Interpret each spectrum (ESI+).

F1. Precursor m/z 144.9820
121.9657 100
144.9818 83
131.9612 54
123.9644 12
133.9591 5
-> Likely inorganic or metal-containing ion. (p = 0.80). Eluted at 7.8 min.

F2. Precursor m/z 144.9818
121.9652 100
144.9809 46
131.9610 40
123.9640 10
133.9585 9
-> Likely inorganic or metal-containing ion. (p = 0.80). Eluted at 7.4 min.

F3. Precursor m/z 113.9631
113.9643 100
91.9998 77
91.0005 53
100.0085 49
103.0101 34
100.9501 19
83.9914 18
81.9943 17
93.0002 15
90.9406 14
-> Likely inorganic or metal-containing ion. A better scan would help confirm this. (p = 0.60). Eluted at 7.5 min.

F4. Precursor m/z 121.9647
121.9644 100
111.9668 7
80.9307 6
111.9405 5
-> Likely inorganic or metal-containing ion. A better scan would help confirm this. (p = 0.75). Eluted at 6.7 min.

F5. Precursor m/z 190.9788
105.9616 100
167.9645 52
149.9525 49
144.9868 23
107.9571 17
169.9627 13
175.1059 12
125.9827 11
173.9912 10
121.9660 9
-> Likely inorganic or metal-containing ion. (p = 0.80). Eluted at 8.6 min.

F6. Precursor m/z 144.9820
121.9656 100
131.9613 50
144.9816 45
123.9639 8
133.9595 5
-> Likely inorganic or metal-containing ion. (p = 0.80). Eluted at 8.9 min.

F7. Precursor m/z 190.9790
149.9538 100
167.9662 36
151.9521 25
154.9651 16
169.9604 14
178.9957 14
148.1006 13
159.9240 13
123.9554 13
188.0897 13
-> Likely inorganic or metal-containing ion. A better scan would help confirm this. (p = 0.78). Eluted at 6.8 min.

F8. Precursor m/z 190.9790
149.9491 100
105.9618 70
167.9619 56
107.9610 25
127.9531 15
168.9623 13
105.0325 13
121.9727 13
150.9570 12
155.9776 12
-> Likely inorganic or metal-containing ion. A better scan would help confirm this. (p = 0.78). Eluted at 8.0 min.

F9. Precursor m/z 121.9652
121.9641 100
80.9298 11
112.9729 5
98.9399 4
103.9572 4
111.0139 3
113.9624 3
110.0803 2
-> Likely inorganic or metal-containing ion. (p = 0.80). Eluted at 8.4 min.

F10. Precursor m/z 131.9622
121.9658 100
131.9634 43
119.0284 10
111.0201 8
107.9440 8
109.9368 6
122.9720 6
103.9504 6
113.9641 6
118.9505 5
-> Likely inorganic or metal-containing ion. (p = 0.80). Eluted at 7.6 min.

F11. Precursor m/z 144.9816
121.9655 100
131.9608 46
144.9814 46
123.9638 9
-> Likely inorganic or metal-containing ion. (p = 0.80). Eluted at 7.0 min.

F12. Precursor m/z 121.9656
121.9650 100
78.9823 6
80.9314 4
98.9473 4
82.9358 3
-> Likely inorganic or metal-containing ion. A better scan would help confirm this. (p = 0.77). Eluted at 8.9 min.

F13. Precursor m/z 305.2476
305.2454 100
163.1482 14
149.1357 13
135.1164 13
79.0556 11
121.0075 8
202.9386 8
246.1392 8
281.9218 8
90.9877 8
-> Ion formula C20H33O2+; adduct and structure open. Eluted at 8.8 min.

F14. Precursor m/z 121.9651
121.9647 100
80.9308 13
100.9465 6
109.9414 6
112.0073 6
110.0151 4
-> Likely inorganic or metal-containing ion. A better scan would help confirm this. (p = 0.75). Eluted at 7.8 min.

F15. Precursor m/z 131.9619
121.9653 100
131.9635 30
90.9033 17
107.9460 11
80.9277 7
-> Likely inorganic or metal-containing ion. A better scan would help confirm this. (p = 0.77). Eluted at 6.9 min.

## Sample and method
Source: Citrus sinensis
Acquired on: maXis 4G
Material: leaf
Strain: Valencia orange
Extract: ethanol
Data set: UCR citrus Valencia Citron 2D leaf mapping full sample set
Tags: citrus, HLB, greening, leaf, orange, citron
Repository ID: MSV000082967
